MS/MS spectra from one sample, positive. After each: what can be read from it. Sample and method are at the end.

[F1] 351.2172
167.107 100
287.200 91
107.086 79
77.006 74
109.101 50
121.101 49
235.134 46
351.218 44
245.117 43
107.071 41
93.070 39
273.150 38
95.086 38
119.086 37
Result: C20H31O5+; most likely C20H30O5 as [M+H]+. No structure assigned. (p = 0.89). RT 9.2 min.
Fragment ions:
351.218 precursor
287.200 C19H27O2+ loss of CH2O2 + H2O
235.134 C14H19O3+ loss of C6H12O2
167.107 C10H15O2+ loss of C10H16O3
121.101 C9H13+
119.086 C9H11+
109.101 C8H13+
107.086 C8H11+
107.071 C4H11O3+
95.086 C7H11+
93.070 C7H9+
Ranked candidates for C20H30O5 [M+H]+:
32% CC1C2=CC(=O)OC2(O)CC2C1C(O)CC1C(C)(CO)CCCC21C
68% not listed

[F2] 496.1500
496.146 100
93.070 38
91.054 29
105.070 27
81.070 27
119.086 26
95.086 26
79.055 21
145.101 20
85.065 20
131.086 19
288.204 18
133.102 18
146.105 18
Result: Low-mass fragments fit 145.101 C11H13+, 133.102 C10H13+, 131.086 C10H11+, 119.086 C9H11+, 105.070 C8H9+, 95.086 C7H11+, 93.070 C7H9+, 91.054 C7H7+, 85.065 C5H9O+, 81.070 C6H9+, 79.055 C6H7+. Commonly read as 91.054 (benzyl or tropylium), though other structures fit. No formula scored well. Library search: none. RT 9.2 min.

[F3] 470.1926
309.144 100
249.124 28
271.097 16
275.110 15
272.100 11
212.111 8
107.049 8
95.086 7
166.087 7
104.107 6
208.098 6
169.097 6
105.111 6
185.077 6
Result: Low-mass fragments fit 169.097 C8H13N2O2+, 107.049 C7H7O+, 104.107 C5H14NO+, 95.086 C7H11+. No formula scored well. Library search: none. RT 9.3 min.

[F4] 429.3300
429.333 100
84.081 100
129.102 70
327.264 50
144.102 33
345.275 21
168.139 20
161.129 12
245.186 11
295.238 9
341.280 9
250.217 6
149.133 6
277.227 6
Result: Low-mass fragments fit 168.139 C10H18NO+, 161.129 C7H17N2O2+, 149.133 C11H17+, 144.102 C7H14NO2+, 129.102 C6H13N2O+, 84.081 C5H10N+. Commonly read as 84.081 (lysine or pipecolate immonium), though other structures fit. No formula scored well. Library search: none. RT 9.4 min.

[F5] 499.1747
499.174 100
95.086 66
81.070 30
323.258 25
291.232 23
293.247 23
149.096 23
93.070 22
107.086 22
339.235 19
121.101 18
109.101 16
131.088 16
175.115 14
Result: Low-mass fragments fit 149.096 C10H13O+, 121.101 C9H13+, 109.101 C8H13+, 107.086 C8H11+, 95.086 C7H11+, 93.070 C7H9+, 81.070 C6H9+. No formula scored well. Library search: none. RT 9.6 min.

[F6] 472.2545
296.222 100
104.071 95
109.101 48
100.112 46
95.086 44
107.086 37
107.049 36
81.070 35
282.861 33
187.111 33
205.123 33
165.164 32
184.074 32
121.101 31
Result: Precursor loses C6H8O6 to 296.222. Candidate ion formulas, none certain: C23H38NO9+ 0.72. Under C23H38NO9+: assigned ions: 296.222 C17H30NO3+, 205.123 C13H17O2+, 187.111 C13H15O+, 165.164 C12H21+, 121.101 C9H13+, 109.101 C8H13+, 107.086 C8H11+, 107.049 C7H7O+, 95.086 C7H11+, 81.070 C6H9+. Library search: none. RT 9.6 min.

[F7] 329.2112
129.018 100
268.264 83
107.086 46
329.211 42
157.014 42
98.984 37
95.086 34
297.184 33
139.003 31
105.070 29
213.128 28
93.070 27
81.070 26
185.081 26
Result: Ion formula probably C21H29O3+. (p = 0.81). RT 9.7 min.
Fragment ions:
329.211 precursor
213.128 C15H17O+ loss of C6H12O2
107.086 C8H11+
105.070 C8H9+
95.086 C7H11+
93.070 C7H9+
81.070 C6H9+

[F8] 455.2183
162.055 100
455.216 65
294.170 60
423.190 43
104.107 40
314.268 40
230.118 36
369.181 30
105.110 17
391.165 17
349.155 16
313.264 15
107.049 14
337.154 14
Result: Ion formula probably C25H31N2O6+. (p = 0.80). RT 9.8 min.
Fragment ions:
455.216 precursor
423.190 C24H27N2O5+ loss of CH4O
391.165 C23H23N2O4+ loss of C2H8O2
369.181 C21H25N2O4+ loss of C4H6O2
349.155 C21H21N2O3+ loss of C4H10O3
337.154 C20H21N2O3+ loss of C5H10O3
294.170 C16H24NO4+ loss of C9H7NO2
230.118 C14H16NO2+
162.055 C9H8NO2+
107.049 C7H7O+
104.107 C5H14NO+

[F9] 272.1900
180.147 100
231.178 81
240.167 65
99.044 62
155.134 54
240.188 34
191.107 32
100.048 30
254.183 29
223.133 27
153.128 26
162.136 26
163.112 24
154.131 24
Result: No formula scored well. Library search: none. RT 9.9 min.

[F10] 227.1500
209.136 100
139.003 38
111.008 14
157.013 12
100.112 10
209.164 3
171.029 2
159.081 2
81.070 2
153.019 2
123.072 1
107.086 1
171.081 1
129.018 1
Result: Low-mass fragments fit 100.112 C6H14N+. No formula scored well. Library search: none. RT 10.1 min.

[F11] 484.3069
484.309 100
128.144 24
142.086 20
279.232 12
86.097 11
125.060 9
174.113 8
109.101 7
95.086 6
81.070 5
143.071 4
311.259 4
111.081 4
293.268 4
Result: Candidate ion formulas, none certain: C29H42NO5+ 0.71. Under C29H42NO5+: peaks explained: 311.259 C19H35O3+, 279.232 C18H31O2+, 174.113 C8H16NO3+, 143.071 C7H11O3+, 142.086 C7H12NO2+, 128.144 C8H18N+, 125.060 C7H9O2+, 111.081 C7H11O+, 109.101 C8H13+, 95.086 C7H11+, 86.097 C5H12N+, 81.070 C6H9+. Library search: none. RT 10.6 min.

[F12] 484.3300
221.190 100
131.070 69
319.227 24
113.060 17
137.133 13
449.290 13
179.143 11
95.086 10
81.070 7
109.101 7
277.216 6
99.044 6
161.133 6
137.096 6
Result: Low-mass fragments fit 161.133 C12H17+, 137.133 C10H17+, 137.096 C9H13O+, 131.070 C6H11O3+, 113.060 C6H9O2+, 109.101 C8H13+, 99.044 C5H7O2+, 95.086 C7H11+, 81.070 C6H9+. No formula scored well. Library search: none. RT 11.0 min.

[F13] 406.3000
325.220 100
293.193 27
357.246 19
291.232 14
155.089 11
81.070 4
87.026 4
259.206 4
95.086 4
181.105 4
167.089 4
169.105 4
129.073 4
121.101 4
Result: Candidate ion formulas, none certain: C21H44NO4S+ 0.14. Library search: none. RT 11.2 min.

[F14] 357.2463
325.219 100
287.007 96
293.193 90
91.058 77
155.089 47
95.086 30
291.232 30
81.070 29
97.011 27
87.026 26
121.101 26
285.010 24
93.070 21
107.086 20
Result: Ion formula probably C20H37O3S+. (p = 0.56). RT 11.2 min.
Fragment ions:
325.219 C19H33O2S+ loss of CH4O
293.193 C18H29OS+ loss of C2H8O2
291.232 C19H31O2+ loss of CH6OS
155.089 C9H15S+
121.101 C9H13+
107.086 C8H11+
97.011 C5H5S+
95.086 C7H11+
93.070 C7H9+
91.058 C4H11S+
87.026 C4H7S+
81.070 C6H9+

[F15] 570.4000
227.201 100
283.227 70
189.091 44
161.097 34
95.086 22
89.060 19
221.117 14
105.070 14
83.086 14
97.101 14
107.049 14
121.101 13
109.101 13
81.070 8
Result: Ion formula probably C31H56NO8+. (p = 0.59). RT 11.3 min.
Fragment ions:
283.227 C17H31O3+
227.201 C14H27O2+
221.117 C13H17O3+
189.091 C12H13O2+
161.097 C11H13O+
121.101 C9H13+
109.101 C8H13+
107.049 C7H7O+
105.070 C8H9+
97.101 C7H13+
95.086 C7H11+
83.086 C6H11+
81.070 C6H9+

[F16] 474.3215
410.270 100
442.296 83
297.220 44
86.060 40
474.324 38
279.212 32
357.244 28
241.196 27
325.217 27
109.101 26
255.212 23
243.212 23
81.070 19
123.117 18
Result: Ion formula probably C28H44NO5+. (p = 0.51). RT 11.3 min.
Fragment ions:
474.324 precursor
442.296 C27H40NO4+ loss of CH4O
410.270 C26H36NO3+ loss of C2H8O2
357.244 C23H33O3+ loss of C5H11NO2
325.217 C22H29O2+ loss of C6H15NO3
279.212 C21H27+ loss of C7H17NO5
255.212 C19H27+
243.212 C18H27+
241.196 C18H25+
123.117 C9H15+
109.101 C8H13+
86.060 C4H8NO+
81.070 C6H9+

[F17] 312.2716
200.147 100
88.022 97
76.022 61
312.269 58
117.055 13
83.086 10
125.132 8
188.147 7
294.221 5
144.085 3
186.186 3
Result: Candidate ion formulas, none certain: C19H38NS+ 0.53. If right, neutral C19H37NS, [M+H]+. Under C19H38NS+: main product ions: 200.147 C11H22NS+, 188.147 C10H22NS+, 125.132 C9H17+, 88.022 C3H6NS+, 83.086 C6H11+, 76.022 C2H6NS+. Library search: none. RT 11.5 min.

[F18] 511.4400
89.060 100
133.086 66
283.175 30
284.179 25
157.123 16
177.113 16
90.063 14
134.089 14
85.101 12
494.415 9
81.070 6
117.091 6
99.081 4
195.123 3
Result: Ion formula probably C27H60NO7+. The selected precursor is its M+1 isotope peak. (p = 0.68). RT 11.5 min.

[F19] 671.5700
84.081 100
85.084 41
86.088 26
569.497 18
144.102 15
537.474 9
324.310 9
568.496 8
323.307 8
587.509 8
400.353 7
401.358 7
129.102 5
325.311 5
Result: Low-mass fragments fit 144.102 C7H14NO2+, 129.102 C6H13N2O+, 84.081 C5H10N+. Commonly read as 84.081 (lysine or pipecolate immonium), though other structures fit. No formula scored well. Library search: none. RT 12.6 min.

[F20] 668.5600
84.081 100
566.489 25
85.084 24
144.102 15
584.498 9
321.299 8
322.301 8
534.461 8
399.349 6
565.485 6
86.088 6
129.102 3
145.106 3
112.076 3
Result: Low-mass fragments fit 144.102 C7H14NO2+, 84.081 C5H10N+. Commonly read as 84.081 (lysine or pipecolate immonium), though other structures fit. No formula scored well. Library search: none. RT 12.6 min.

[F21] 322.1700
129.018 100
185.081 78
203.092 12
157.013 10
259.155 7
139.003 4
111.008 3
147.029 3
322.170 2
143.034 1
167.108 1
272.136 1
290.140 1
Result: No formula scored well. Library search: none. RT 13.6 min.

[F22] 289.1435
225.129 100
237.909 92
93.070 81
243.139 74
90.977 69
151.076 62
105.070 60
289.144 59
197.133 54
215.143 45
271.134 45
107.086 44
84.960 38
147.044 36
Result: C17H21O4+; most likely C17H20O4 as [M+H]+. No structure assigned. (p = 0.76). RT 13.6 min.
Fragment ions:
289.144 precursor
271.134 C17H19O3+ loss of H2O
243.139 C16H19O2+ loss of CH2O2
225.129 C16H17O+ loss of CH2O2 + H2O
215.143 C15H19O+ loss of C2H2O3
197.133 C15H17+ loss of C2H4O4
151.076 C9H11O2+ loss of C8H10O2
147.044 C9H7O2+ loss of C8H14O2
107.086 C8H11+ loss of C9H10O4
105.070 C8H9+ loss of C9H12O4
93.070 C7H9+ loss of C10H12O4

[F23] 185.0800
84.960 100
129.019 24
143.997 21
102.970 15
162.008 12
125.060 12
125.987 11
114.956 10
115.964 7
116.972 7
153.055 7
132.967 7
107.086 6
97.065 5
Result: Precursor loses C4H8 to 129.019, C2H4O2 to 125.060. Low-mass fragments fit 153.055 C8H9O3+, 129.019 C5H5O4+, 125.060 C7H9O2+, 107.086 C8H11+, 97.065 C6H9O+. No formula scored well. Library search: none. RT 13.8 min.

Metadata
Source given for the study: environmental samples
MS platform: Q Exactive
Extract: solid-phase extraction (PPL)
Material: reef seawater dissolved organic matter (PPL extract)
Setting: coral reef, Moorea
Project: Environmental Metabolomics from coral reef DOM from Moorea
